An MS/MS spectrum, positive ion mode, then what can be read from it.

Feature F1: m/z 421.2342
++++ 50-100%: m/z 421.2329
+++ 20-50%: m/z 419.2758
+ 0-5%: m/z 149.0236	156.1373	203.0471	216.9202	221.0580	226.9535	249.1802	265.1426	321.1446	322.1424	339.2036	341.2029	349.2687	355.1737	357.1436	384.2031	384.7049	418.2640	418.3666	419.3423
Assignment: Tentative composition C18H39NaO7P+. tR 1.0 min.

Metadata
Organism or sample type: Cyanobacteria
MS platform: maXis
Preparation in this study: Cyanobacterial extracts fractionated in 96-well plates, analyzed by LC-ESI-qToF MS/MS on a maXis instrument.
Sample: method: LC-ESI-qToF MS/MS, maXis
Data set: Cyanobacteria
Repository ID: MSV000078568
